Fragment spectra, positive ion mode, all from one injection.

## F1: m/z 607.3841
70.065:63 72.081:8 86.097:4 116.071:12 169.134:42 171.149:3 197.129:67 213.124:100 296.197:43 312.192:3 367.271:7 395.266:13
[M+H]+ of C30H50N6O7; a weak lead is CC(C)C(NC(=O)C1CCCN1)C(=O)NC(C(=O)NC(C(=O)N1CCCC1C(=O)N1CCCC1C(=O)O)C(C)C)C(C)C or something close to it. Class: Polypeptides. (p = 0.62). Retention time: 241 s.
Peak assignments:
- 70.065 C4H8N+
- 72.081 C4H10N+
- 116.071 C5H10NO2+
- 169.134 C9H17N2O+
- 197.129 C10H17N2O2+
- 213.124 C10H17N2O3+
- 296.197 C15H26N3O3+
- 395.266 C20H35N4O4+
Ranked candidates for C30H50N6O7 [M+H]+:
- CC(C)C(NC(=O)C1CCCN1)C(=O)NC(C(=O)NC(C(=O)N1CCCC1C(=O)N1CCCC1C(=O)O)C(C)C)C(C)C, p=0.62
- none of these, p=0.38

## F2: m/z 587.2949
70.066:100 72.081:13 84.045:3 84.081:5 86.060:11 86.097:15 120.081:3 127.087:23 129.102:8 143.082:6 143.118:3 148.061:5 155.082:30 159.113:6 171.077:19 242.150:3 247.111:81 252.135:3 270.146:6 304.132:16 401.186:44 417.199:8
Low-mass fragments fit 171.077 C7H11N2O3+, 159.113 C7H15N2O2+, 155.082 C7H11N2O2+, 143.082 C6H11N2O2+, 129.102 C6H13N2O+, 127.087 C6H11N2O+, 86.097 C5H12N+, 86.060 C4H8NO+, 84.081 C5H10N+, 72.081 C4H10N+, 70.066 C4H8N+. Retention time: 207 s.

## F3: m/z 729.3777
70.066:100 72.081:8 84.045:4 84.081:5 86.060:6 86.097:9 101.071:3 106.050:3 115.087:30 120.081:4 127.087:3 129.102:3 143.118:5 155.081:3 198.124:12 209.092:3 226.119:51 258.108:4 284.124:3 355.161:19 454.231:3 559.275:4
Formula candidates: C30H57N4O16+ (97% of fragment height). Low-mass fragments fit 143.118 C7H15N2O+, 115.087 C5H11N2O+, 86.097 C5H12N+, 86.060 C4H8NO+, 84.081 C5H10N+, 72.081 C4H10N+, 70.066 C4H8N+. Retention time: 212 s.

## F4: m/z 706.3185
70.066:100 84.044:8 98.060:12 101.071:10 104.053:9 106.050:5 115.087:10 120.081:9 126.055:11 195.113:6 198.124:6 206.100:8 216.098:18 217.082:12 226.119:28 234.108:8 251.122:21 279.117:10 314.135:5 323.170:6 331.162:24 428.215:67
Low-mass fragments fit 126.055 C6H8NO2+, 120.081 C8H10N+, 115.087 C5H11N2O+, 106.050 C3H8NO3+, 101.071 C4H9N2O+, 98.060 C5H8NO+, 84.044 C4H6NO+, 70.066 C4H8N+. Retention time: 224 s.

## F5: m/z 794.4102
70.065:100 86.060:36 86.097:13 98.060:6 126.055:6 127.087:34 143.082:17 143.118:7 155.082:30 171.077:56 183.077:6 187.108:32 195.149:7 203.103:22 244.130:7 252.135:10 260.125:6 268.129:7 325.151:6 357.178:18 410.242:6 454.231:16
Low-mass fragments fit 171.077 C7H11N2O3+, 155.082 C7H11N2O2+, 143.118 C7H15N2O+, 143.082 C6H11N2O2+, 127.087 C6H11N2O+, 126.055 C6H8NO2+, 98.060 C5H8NO+, 86.097 C5H12N+, 86.060 C4H8NO+, 70.065 C4H8N+. Retention time: 219 s.

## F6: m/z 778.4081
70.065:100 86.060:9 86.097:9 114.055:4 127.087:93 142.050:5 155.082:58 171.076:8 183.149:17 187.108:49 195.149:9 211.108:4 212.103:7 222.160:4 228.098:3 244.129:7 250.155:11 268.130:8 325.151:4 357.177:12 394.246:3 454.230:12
Ion C35H56N9O11+, likely [M+H]+ of C35H55N9O11; structure open. Class: Polypeptides. (p = 0.89). Retention time: 208 s.
Peak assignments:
- 70.065 C4H8N+
- 86.060 C4H8NO+
- 86.097 C5H12N+
- 127.087 C6H11N2O+
- 142.050 C6H8NO3+
- 155.082 C7H11N2O2+
- 171.076 C7H11N2O3+
- 183.149 C10H19N2O+
- 187.108 C8H15N2O3+
- 195.149 C11H19N2O+
- 212.103 C9H14N3O3+
- 244.129 C10H18N3O4+
- 250.155 C13H20N3O2+
Ranked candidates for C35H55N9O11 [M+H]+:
- CC(C)CC(NC(=O)C1CCCN1C(=O)CN)C(=O)NCC(=O)N1CCCC1C(=O)N1CC(O)CC1C(=O)NCC(=O)N1CCCC1C(=O)NC(C)C(=O)O (in silico), p=0.11
- none of these, p=0.89

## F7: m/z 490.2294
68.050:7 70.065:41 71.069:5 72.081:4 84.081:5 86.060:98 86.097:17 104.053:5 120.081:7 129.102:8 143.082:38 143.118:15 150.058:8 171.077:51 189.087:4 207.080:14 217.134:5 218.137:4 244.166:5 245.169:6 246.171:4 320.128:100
Best ion formula, uncertain: C22H36NO11+. This spectrum alone may not be enough to confirm it. Much of the strong signal is not assigned to this ion. Retention time: 225 s.

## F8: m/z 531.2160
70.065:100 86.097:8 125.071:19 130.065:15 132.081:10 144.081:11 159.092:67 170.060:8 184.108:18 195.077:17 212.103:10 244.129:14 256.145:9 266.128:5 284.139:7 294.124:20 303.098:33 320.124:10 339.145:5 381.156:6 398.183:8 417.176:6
Formula candidates: C19H31N8O10+ (96% of fragment height). Low-mass fragments fit 159.092 C10H11N2+, 144.081 C10H10N+, 132.081 C9H10N+, 130.065 C9H8N+, 125.071 C6H9N2O+, 86.097 C5H12N+, 70.065 C4H8N+. Retention time: 210 s.

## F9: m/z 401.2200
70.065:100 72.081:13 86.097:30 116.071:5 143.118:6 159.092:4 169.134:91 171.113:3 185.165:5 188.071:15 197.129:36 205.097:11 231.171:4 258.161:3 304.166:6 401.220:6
[M+H]+ of C21H28N4O4; a weak lead is CC(C)C(NC(=O)C1CCCN1)C(=O)NC(Cc1c[nH]c2ccccc12)C(=O)O or something close to it. (p = 0.63). Retention time: 253 s.
Peak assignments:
- 70.065 C4H8N+
- 72.081 C4H10N+
- 86.097 C5H12N+
- 116.071 C5H10NO2+
- 143.118 C7H15N2O+
- 159.092 C10H11N2+
- 169.134 C9H17N2O+
- 185.165 C10H21N2O+
- 188.071 C11H10NO2+
- 197.129 C10H17N2O2+
- 205.097 C11H13N2O2+
- 304.166 C16H22N3O3+ loss of C5H7NO
- 401.220 C21H29N4O4+ (precursor)
Ranked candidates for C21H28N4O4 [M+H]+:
- CC(C)C(NC(=O)C1CCCN1)C(=O)NC(Cc1c[nH]c2ccccc12)C(=O)O, p=0.63
- none of these, p=0.37

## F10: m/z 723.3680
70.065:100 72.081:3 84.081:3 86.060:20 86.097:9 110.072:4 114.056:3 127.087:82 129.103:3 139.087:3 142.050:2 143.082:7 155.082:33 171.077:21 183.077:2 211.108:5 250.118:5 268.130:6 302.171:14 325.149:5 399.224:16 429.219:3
Low-mass fragments fit 171.077 C7H11N2O3+, 155.082 C7H11N2O2+, 143.082 C6H11N2O2+, 127.087 C6H11N2O+, 86.097 C5H12N+, 86.060 C4H8NO+, 70.065 C4H8N+. Retention time: 230 s.

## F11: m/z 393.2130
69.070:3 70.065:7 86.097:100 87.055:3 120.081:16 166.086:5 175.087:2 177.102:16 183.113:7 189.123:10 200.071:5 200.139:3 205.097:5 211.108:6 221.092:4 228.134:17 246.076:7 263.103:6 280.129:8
[M+H]+ of C19H28N4O5; a weak lead is Leu-Asn-Phe, CC(C)CC(N)C(=O)NC(CC(N)=O)C(=O)NC(Cc1ccccc1)C(=O)O or something close to it. Class: Polypeptides. (p = 0.52). Retention time: 241 s.
Peak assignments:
- 70.065 C4H8N+
- 86.097 C5H12N+
- 120.081 C8H10N+
- 166.086 C9H12NO2+
- 177.102 C10H13N2O+
- 183.113 C9H15N2O2+
- 189.123 C8H17N2O3+
- 200.071 C12H10NO2+
- 205.097 C11H13N2O2+
- 211.108 C10H15N2O3+
- 221.092 C11H13N2O3+
- 228.134 C10H18N3O3+
- 246.076 C13H12NO4+
- 263.103 C13H15N2O4+
- 280.129 C13H18N3O4+
Ranked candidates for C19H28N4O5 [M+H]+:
- Leu-Asn-Phe, CC(C)CC(N)C(=O)NC(CC(N)=O)C(=O)NC(Cc1ccccc1)C(=O)O, p=0.30
- Ile-Asn-Phe, CCC(C)C(N)C(=O)NC(CC(N)=O)C(=O)NC(Cc1ccccc1)C(=O)O, p=0.10
- none of these, p=0.60

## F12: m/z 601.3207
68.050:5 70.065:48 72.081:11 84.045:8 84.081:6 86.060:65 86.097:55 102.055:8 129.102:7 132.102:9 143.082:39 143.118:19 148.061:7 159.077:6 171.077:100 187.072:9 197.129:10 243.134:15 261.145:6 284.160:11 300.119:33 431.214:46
Formula candidates: C26H45N6O10+ (100% of fragment height). Low-mass fragments fit 171.077 C7H11N2O3+, 159.077 C6H11N2O3+, 148.061 C5H10NO4+, 143.118 C7H15N2O+, 143.082 C6H11N2O2+, 132.102 C6H14NO2+, 129.102 C6H13N2O+, 102.055 C4H8NO2+, 86.097 C5H12N+, 86.060 C4H8NO+, 84.081 C5H10N+, 84.045 C4H6NO+, 72.081 C4H10N+, 70.065 C4H8N+, 68.050 C4H6N+. Retention time: 244 s.

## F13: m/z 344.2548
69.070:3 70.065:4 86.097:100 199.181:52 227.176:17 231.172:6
[M+H]+ of C17H33N3O4; a weak lead is Leu-Ile-Val, CCC(C)C(NC(=O)C(N)CC(C)C)C(=O)NC(C(=O)O)C(C)C or something close to it. (p = 0.52). Retention time: 211 s.
Peak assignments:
- 70.065 C4H8N+
- 86.097 C5H12N+
- 199.181 C11H23N2O+
- 227.176 C12H23N2O2+
Ranked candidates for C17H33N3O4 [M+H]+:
- Ile-Ile-Val, CCC(C)C(N)C(=O)NC(C(=O)NC(C(=O)O)C(C)C)C(C)CC, p=0.18
- Leu-Ile-Val, CCC(C)C(NC(=O)C(N)CC(C)C)C(=O)NC(C(=O)O)C(C)C, p=0.07
- Ile-Leu-Val, CCC(C)C(N)C(=O)NC(CC(C)C)C(=O)NC(C(=O)O)C(C)C, p=0.07
- Leu-Leu-Val, CC(C)CC(N)C(=O)NC(CC(C)C)C(=O)NC(C(=O)O)C(C)C, p=0.05
- none of these, p=0.63

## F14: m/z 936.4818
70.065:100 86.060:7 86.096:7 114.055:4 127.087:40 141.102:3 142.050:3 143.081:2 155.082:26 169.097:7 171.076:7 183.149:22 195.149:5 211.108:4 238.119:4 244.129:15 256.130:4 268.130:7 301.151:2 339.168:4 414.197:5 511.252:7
Low-mass fragments fit 171.076 C7H11N2O3+, 169.097 C8H13N2O2+, 155.082 C7H11N2O2+, 127.087 C6H11N2O+, 86.096 C5H12N+, 86.060 C4H8NO+, 70.065 C4H8N+. Retention time: 218 s.

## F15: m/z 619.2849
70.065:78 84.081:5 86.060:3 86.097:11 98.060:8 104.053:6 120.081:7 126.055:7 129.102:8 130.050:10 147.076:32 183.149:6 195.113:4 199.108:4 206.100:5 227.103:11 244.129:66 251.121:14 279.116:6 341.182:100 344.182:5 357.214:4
Low-mass fragments fit 147.076 C5H11N2O3+, 130.050 C5H8NO3+, 129.102 C6H13N2O+, 126.055 C6H8NO2+, 120.081 C8H10N+, 98.060 C5H8NO+, 86.097 C5H12N+, 70.065 C4H8N+. Retention time: 221 s.

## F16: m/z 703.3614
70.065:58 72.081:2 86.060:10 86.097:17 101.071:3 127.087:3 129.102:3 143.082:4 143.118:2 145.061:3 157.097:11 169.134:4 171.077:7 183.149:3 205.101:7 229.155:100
Best ion formula, uncertain: C32H52N6NaO10+. This ion alone may not settle the call. (p = 0.71). Retention time: 226 s.
Peak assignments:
- 70.065 C4H8N+
- 86.060 C4H8NO+
- 86.097 C5H12N+
- 157.097 C7H13N2O2+
- 169.134 C9H17N2O+
- 171.077 C7H11N2O3+
- 205.101 C16H13+
- 229.155 C11H21N2O3+

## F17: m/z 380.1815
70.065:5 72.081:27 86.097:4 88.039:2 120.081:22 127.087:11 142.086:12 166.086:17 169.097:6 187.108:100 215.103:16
[M+H]+ of C18H25N3O6; a weak lead is Asp-Val-Phe, CC(C)C(NC(=O)C(N)CC(=O)O)C(=O)NC(Cc1ccccc1)C(=O)O or something close to it. Class: Polypeptides. (p = 0.68). Retention time: 229 s.
Peak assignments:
- 70.065 C4H8N+
- 72.081 C4H10N+
- 86.097 C5H12N+
- 120.081 C8H10N+
- 127.087 C6H11N2O+
- 142.086 C7H12NO2+
- 166.086 C9H12NO2+
- 169.097 C8H13N2O2+
- 187.108 C8H15N2O3+
- 215.103 C9H15N2O4+
Ranked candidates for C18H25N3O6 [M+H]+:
- Asp-Val-Phe, CC(C)C(NC(=O)C(N)CC(=O)O)C(=O)NC(Cc1ccccc1)C(=O)O, p=0.68
- none of these, p=0.32

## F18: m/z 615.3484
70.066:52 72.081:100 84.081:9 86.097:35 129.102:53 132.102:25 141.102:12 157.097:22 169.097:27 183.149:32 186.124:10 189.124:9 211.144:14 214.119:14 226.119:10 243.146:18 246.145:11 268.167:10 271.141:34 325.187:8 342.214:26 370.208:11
Low-mass fragments fit 169.097 C8H13N2O2+, 157.097 C7H13N2O2+, 141.102 C7H13N2O+, 132.102 C6H14NO2+, 129.102 C6H13N2O+, 86.097 C5H12N+, 84.081 C5H10N+, 72.081 C4H10N+, 70.066 C4H8N+. Retention time: 256 s.

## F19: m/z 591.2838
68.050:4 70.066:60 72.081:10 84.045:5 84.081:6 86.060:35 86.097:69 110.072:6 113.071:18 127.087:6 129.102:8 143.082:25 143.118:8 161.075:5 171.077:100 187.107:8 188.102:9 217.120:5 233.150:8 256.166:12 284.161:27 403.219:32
Low-mass fragments fit 171.077 C7H11N2O3+, 143.118 C7H15N2O+, 143.082 C6H11N2O2+, 129.102 C6H13N2O+, 127.087 C6H11N2O+, 113.071 C5H9N2O+, 110.072 C5H8N3+, 86.097 C5H12N+, 86.060 C4H8NO+, 84.081 C5H10N+, 84.045 C4H6NO+, 72.081 C4H10N+, 70.066 C4H8N+. Retention time: 207 s.

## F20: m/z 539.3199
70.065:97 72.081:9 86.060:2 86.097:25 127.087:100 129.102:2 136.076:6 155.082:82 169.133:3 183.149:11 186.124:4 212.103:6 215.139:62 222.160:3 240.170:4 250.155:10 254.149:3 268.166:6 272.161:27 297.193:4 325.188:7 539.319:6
[M+H]+ of C25H42N6O7; a weak lead is CCC(C)C(NC(=O)C1CCCN1C(=O)CN)C(=O)NCC(=O)N1CCCC1C(=O)NC(C(=O)O)C(C)C or something close to it. Class: Polypeptides. (p = 0.51). Retention time: 236 s.
Peak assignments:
- 70.065 C4H8N+
- 72.081 C4H10N+
- 86.097 C5H12N+
- 127.087 C6H11N2O+
- 136.076 C8H10NO+
- 155.082 C7H11N2O2+
- 183.149 C10H19N2O+
- 186.124 C8H16N3O2+
- 212.103 C9H14N3O3+
- 215.139 C10H19N2O3+
- 250.155 C13H20N3O2+
- 268.166 C13H22N3O3+
- 272.161 C12H22N3O4+
- 297.193 C14H25N4O3+
- 325.188 C15H25N4O4+
- 539.319 C25H43N6O7+ (precursor)
Ranked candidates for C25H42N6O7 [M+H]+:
- CCC(C)C(NC(=O)C1CCCN1C(=O)CN)C(=O)NCC(=O)N1CCCC1C(=O)NC(C(=O)O)C(C)C, p=0.33
- CC(C)CC(NC(=O)C1CCCN1C(=O)CN)C(=O)NCC(=O)N1CCCC1C(=O)NC(C(=O)O)C(C)C (in silico), p=0.05
- none of these, p=0.62

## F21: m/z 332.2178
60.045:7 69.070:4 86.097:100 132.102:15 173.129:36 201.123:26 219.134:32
[M+H]+ of C15H29N3O5; a weak lead is Leu-Ser-Ile, CCC(C)C(NC(=O)C(CO)NC(=O)C(N)CC(C)C)C(=O)O or something close to it. (p = 0.51). Retention time: 223 s.
Peak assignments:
- 60.045 C2H6NO+
- 69.070 C5H9+
- 86.097 C5H12N+
- 132.102 C6H14NO2+
- 173.129 C8H17N2O2+
- 201.123 C9H17N2O3+
- 219.134 C9H19N2O4+
Ranked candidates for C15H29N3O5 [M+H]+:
- Ile-Ser-Ile, CCC(C)C(N)C(=O)NC(CO)C(=O)NC(C(=O)O)C(C)CC, p=0.11
- Leu-Ser-Leu, CC(C)CC(N)C(=O)NC(CO)C(=O)NC(CC(C)C)C(=O)O, p=0.06
- Ile-Ser-Leu, CCC(C)C(N)C(=O)NC(CO)C(=O)NC(CC(C)C)C(=O)O, p=0.04
- Leu-Ser-Ile, CCC(C)C(NC(=O)C(CO)NC(=O)C(N)CC(C)C)C(=O)O, p=0.04
- none of these, p=0.75

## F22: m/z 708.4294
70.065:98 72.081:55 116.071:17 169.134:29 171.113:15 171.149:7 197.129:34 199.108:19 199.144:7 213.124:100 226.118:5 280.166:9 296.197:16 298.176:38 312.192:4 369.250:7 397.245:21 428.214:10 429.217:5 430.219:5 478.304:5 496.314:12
[M+H]+ of C34H57N7O9; a weak lead is CC(C)C(NC(=O)C(NC(=O)C1CCCN1C(=O)C(N)C(C)O)C(C)C)C(=O)NC(C(=O)N1CCCC1C(=O)N1CCCC1C(=O)O)C(C)C or something close to it. Class: Polypeptides. (p = 0.54). Retention time: 257 s.
Peak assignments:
- 70.065 C4H8N+
- 72.081 C4H10N+
- 116.071 C5H10NO2+
- 169.134 C9H17N2O+
- 171.113 C8H15N2O2+
- 171.149 C9H19N2O+
- 197.129 C10H17N2O2+
- 199.108 C9H15N2O3+
- 199.144 C10H19N2O2+
- 213.124 C10H17N2O3+
- 226.118 C10H16N3O3+
- 280.166 C14H22N3O3+
- 296.197 C15H26N3O3+
- 298.176 C14H24N3O4+
- 428.214 C18H30N5O7+
- 496.314 C24H42N5O6+
Ranked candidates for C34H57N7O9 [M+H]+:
- CC(C)C(NC(=O)C(NC(=O)C1CCCN1C(=O)C(N)C(C)O)C(C)C)C(=O)NC(C(=O)N1CCCC1C(=O)N1CCCC1C(=O)O)C(C)C, p=0.54
- none of these, p=0.46

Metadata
Organism or sample type: Bacteroides thetaiotaomicron
MS platform: Q Exactive
Preparation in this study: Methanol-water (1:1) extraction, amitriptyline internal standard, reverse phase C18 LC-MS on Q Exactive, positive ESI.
This injection: treatment: none (BHI only); time: 6 h; strain: VPI-5482; dose: 100 uL; medium: diluted BHI; extract: methanol-water (1:1); material: culture supernatant; method: C18 reverse phase, positive ESI, Q Exactive; setting: anaerobic
Title: Bacteroides thetaiotaomicron
